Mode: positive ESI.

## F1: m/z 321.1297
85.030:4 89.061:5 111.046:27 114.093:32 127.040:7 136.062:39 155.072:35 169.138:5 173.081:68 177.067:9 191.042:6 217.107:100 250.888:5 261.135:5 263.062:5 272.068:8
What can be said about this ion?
By mass alone: 127.040 C6H7O3+, 89.061 C4H9O2+. Ranked ion formulas (unconfirmed): C12H21N2O8+ 0.13. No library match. tR 81 s.

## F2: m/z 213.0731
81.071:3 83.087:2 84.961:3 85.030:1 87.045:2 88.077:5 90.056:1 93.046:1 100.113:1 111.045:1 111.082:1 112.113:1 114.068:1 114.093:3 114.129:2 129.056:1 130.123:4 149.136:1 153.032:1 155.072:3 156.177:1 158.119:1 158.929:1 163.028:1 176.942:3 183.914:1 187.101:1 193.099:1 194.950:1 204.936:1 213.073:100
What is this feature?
Best ion formula, uncertain: C8H14NaO5+. This scan alone may not settle the call. tR 81 s.

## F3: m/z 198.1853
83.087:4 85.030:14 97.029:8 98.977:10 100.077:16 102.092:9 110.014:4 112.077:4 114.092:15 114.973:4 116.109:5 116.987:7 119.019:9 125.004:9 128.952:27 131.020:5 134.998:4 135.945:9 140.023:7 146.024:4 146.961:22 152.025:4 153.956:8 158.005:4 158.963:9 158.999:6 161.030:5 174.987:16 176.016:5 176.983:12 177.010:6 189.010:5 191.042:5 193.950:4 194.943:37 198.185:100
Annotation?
Best ion formula, uncertain: C12H24NO+. Much of the strong signal is not assigned to this ion. tR 82 s.

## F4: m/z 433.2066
83.050:6[C5H7O+] 111.044:14[C6H7O2+] 127.075:4[C7H11O2+] 129.055:4[C6H9O3+] 155.070:100 156.074:10 173.081:20[C8H13O4+] 217.107:15[C10H17O5+] 389.180:8[C18H29O9+ (C2H4O lost)] 433.206:33[C20H33O10+ precursor]
What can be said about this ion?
[M+H]+ of C20H32O10; best candidate, uncertain: 1,4,7,14,17,20-hexaoxacyclohexacosane-8,13,21,26-tetrone, O=C1CCCCC(=O)OCCOCCOC(=O)CCCCC(=O)OCCOCCO1. Likely class: Carboxylic acids and derivatives. tR 83 s.
Possible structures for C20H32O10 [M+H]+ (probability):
1,4,7,14,17,20-hexaoxacyclohexacosane-8,13,21,26-tetrone, O=C1CCCCC(=O)OCCOCCOC(=O)CCCCC(=O)OCCOCCO1, p=67%
other, p=33%

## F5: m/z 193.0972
84.961:6 89.060:11 106.067:5 107.051:5 107.961:10 109.960:5 117.999:5 121.076:17[C7H9N2+ (C3H4O2 lost)] 123.093:5[C7H11N2+ (C3H2O2 lost)] 124.077:6 133.087:4 135.044:91[C8H7O2+ (C2H6N2 lost)] 136.049:5 141.972:6 142.978:10 147.093:8 149.073:18 149.109:7 151.088:5 169.976:6 170.916:6 170.973:20 175.087:18[C10H11N2O+ (H2O lost)] 177.069:7 177.102:57 188.927:21 193.097:100[C10H13N2O2+ precursor]
What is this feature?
Best ion formula, uncertain: C10H13N2O2+. The call may need more than this one scan. tR 84 s.

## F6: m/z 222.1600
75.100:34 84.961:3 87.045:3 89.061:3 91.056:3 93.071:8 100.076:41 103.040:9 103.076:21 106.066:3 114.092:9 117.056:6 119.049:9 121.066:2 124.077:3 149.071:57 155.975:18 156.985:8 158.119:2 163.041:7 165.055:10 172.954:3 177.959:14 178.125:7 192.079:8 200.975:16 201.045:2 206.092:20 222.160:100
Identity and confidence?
Ion C12H20N3O+, likely [M+H]+ of C12H19N3O; structure open. tR 84 s.

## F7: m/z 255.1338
89.060:17[C4H9O2+] 107.071:19[C4H11O3+] 121.076:5[C7H9N2+] 149.071:100[C8H9N2O+] 150.075:10 167.081:5[C8H11N2O2+ (C4H8O2 lost)] 193.097:36[C10H13N2O2+ (C2H6O2 lost)] 194.101:5
What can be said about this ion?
Tentatively Cc1ccc(NC(=O)OCCOCCO)cc1N or a related isomer (C12H18N2O4, [M+H]+). tR 85 s.
Possible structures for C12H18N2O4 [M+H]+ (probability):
Cc1ccc(NC(=O)OCCOCCO)cc1N, p=39%
Cc1ccc(N)cc1NC(=O)OCCOCCO, p=21%
Cc1c(N)cccc1NC(=O)OCCOCCO, p=15%
other, p=25%

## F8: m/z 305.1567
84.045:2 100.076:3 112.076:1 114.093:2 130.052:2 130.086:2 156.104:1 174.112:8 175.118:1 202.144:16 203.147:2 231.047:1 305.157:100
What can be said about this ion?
Best ion formula, uncertain: C12H26NaO7+. This scan alone may not settle the call. tR 86 s.

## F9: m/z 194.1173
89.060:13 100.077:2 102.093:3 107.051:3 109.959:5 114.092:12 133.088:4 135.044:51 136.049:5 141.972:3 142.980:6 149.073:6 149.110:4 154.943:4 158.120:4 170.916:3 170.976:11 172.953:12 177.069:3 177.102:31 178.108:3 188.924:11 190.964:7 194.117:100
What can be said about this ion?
Ion formula C11H16NO2+; adduct and structure open. tR 87 s.

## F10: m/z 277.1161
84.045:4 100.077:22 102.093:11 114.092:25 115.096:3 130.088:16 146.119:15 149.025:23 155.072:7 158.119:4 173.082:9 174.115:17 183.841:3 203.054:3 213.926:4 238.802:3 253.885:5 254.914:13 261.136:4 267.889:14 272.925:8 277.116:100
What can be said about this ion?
Ion formula C12H18N2NaO4+; adduct and structure open. Another ion of the same compound would help confirm this. tR 88 s.

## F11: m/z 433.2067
83.050:8[C5H7O+] 111.044:15[C6H7O2+] 127.075:5[C7H11O2+] 129.055:5[C6H9O3+] 155.070:100 156.073:11 173.081:23[C8H13O4+] 217.107:15[C10H17O5+] 389.180:7[C18H29O9+ (C2H4O lost)] 433.206:36[C20H33O10+ precursor]
What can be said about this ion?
[M+H]+ of C20H32O10; best candidate, uncertain: 1,4,7,14,17,20-hexaoxacyclohexacosane-8,13,21,26-tetrone, O=C1CCCCC(=O)OCCOCCOC(=O)CCCCC(=O)OCCOCCO1. tR 89 s.
Possible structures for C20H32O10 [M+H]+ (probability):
1,4,7,14,17,20-hexaoxacyclohexacosane-8,13,21,26-tetrone, O=C1CCCCC(=O)OCCOCCOC(=O)CCCCC(=O)OCCOCCO1, p=67%
other, p=33%

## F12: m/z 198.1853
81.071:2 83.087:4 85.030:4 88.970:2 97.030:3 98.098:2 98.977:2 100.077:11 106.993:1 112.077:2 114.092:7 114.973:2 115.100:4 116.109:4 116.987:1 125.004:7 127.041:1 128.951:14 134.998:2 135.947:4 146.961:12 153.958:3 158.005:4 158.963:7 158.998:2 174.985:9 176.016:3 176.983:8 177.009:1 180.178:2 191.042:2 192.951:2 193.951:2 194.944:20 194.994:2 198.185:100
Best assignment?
Best ion formula, uncertain: C12H24NO+. tR 90 s.

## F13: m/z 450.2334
111.046:9 114.093:9 155.070:100 156.075:8 173.081:26[C8H13O4+] 217.107:18[C10H17O5+] 389.187:9 433.207:93[C20H33O10+ (NH3 lost)] 434.210:27
What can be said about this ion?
[M+NH4]+ of C20H32O10, probably 1,4,7,14,17,20-hexaoxacyclohexacosane-8,13,21,26-tetrone, O=C1CCCCC(=O)OCCOCCOC(=O)CCCCC(=O)OCCOCCO1. Likely class: Carboxylic acids and derivatives. tR 91 s.
Possible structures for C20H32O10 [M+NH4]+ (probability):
1,4,7,14,17,20-hexaoxacyclohexacosane-8,13,21,26-tetrone, O=C1CCCCC(=O)OCCOCCOC(=O)CCCCC(=O)OCCOCCO1, p=73%
other, p=27%

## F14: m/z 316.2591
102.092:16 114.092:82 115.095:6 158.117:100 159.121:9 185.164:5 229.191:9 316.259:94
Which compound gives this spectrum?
Ranked ion formulas (unconfirmed): C16H34N3O3+ 0.29. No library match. tR 92 s.

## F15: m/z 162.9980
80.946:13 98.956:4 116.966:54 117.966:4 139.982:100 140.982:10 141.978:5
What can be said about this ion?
Likely inorganic or metal-containing ion. tR 92 s.

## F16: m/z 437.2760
114.092:23[C6H12NO+] 158.117:51[C8H16NO2+] 193.097:100[C10H13N2O2+] 194.103:14[C7H16NO5+] 245.186:9[C12H25N2O3+] 437.276:20[C22H37N4O5+ precursor]
Annotation?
Best ion formula, uncertain: C22H37N4O5+. tR 93 s.

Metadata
Sample origin: Homo sapiens
Acquired on: Q Exactive
Preparation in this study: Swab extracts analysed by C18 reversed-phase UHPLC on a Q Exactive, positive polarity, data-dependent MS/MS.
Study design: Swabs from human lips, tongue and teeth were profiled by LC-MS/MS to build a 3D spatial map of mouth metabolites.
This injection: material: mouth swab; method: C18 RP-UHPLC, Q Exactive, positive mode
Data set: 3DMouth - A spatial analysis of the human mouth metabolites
